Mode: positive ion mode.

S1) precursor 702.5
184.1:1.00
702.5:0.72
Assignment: Tentative composition C39H77NO7P+. The call may need more than this one scan. Retention 2.2 min.

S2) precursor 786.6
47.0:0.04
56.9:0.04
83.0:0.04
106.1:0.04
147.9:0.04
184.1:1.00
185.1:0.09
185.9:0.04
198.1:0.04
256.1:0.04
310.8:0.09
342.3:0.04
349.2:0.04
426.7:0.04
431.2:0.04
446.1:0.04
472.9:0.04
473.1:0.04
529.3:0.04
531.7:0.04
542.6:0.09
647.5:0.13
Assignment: Tentative composition C45H89NO7P+. Retention 2.6 min.

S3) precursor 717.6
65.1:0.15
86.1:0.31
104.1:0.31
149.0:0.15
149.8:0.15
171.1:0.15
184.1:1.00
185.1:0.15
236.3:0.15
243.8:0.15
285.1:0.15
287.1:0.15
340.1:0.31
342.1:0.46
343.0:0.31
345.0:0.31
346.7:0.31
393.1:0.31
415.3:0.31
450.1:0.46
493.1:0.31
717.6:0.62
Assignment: Tentative composition C40H82N2O6P+. A better scan would help confirm this. The spectrum may be mixed. Retention 2.8 min.

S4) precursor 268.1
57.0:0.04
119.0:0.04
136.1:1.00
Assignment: Tentative composition C9H14N7O3+. Retention 2.7 min.

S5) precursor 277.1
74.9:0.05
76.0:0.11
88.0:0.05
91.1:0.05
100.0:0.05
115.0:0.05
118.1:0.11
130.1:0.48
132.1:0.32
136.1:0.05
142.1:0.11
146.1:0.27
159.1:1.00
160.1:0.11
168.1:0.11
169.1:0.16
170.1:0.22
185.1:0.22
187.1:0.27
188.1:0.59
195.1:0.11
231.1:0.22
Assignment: Tentative composition C13H17N4O3+. A better scan would help confirm this. Retention 2.8 min.

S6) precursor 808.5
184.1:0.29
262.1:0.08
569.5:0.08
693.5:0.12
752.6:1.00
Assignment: Tentative composition C45H79NO9P+. Retention 2.2 min.

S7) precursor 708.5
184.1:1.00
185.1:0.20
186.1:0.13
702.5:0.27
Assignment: Tentative composition C36H71NO10P+. Retention 2.2 min.

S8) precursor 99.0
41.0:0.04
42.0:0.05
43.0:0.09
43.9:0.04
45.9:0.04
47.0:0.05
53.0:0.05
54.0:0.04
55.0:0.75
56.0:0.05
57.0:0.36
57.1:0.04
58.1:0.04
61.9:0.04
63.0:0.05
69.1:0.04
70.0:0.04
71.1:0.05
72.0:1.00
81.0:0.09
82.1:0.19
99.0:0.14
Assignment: Reads as inorganic or metal-containing ion. (p = 0.80). Retention 3.1 min.

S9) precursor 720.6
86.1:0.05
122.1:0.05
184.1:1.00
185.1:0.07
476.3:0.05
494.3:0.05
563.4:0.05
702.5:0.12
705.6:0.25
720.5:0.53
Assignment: The ion is C39H79NO8P+. Retention 2.4 min.

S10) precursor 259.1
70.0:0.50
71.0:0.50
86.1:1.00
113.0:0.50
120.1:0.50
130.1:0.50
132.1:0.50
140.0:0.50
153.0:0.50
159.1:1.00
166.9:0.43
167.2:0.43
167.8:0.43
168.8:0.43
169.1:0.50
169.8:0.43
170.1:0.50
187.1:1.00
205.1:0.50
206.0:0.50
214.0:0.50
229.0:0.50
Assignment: Tentative composition C13H15N4O2+. This ion alone may not settle the call. Retention 2.9 min.

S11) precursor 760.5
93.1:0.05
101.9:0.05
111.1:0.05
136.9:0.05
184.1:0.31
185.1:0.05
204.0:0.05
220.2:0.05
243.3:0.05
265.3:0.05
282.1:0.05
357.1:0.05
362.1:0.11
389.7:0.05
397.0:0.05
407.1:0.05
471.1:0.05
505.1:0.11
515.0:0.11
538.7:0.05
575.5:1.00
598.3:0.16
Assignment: Tentatively the lipid PS O-35:2 (C41H78NO9P, [M+H]+). A better scan would help confirm this. (p = 0.68). Retention 2.9 min.

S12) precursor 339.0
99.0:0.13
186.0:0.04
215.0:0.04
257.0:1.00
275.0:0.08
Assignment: Reads as inorganic or metal-containing ion. (p = 0.80). Retention 3.1 min.

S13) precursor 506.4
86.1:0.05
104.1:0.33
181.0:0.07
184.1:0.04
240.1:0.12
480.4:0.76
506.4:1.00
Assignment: Tentative composition C30H52NO5+. The call may need more than this one scan. (p = 0.84). Retention 2.6 min.
Candidates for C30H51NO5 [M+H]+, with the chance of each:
  leucinodeoxycholic acid, CC(C)CC(NC(=O)CCC(C)C1CCC2C3CCC4CC(O)CCC4(C)C3CC(O)C12C)C(=O)O 31%
  Ile-DCA, CCC(C)C(NC(=O)CCC(C)C1CCC2C3CCC4CC(O)CCC4(C)C3CC(O)C12C)C(=O)O 5%
  not listed 64%

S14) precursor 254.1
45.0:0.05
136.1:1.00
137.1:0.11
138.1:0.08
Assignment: Tentative composition C10H16N5O3+. (p = 0.54). Retention 2.3 min.

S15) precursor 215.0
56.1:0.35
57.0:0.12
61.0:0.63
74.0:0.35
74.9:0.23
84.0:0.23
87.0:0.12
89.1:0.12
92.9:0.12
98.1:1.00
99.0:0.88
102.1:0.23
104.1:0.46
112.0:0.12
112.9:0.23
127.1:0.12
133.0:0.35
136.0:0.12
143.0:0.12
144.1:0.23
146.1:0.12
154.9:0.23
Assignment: Reads as inorganic or metal-containing ion. A better scan would help confirm this. (p = 0.78). Retention 3.1 min.

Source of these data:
Source: Homo sapiens
Mass spectrometer: ABI Sciex 6600 TripleTOF
Preparation in this study: Cells extracted with acetonitrile:methanol:water 2:2:1 with labeled internal standards, homogenized, sonicated, dried, reconstituted in 50% acetonitrile; HILIC (BEH Amide) UPLC with TripleTOF 6600 IDA, positive mode.
Strain: MCF-7
Genotype: YEATS4 knockdown
Material: breast cancer cells
Run details: sample source: MCF-7 cell
Project: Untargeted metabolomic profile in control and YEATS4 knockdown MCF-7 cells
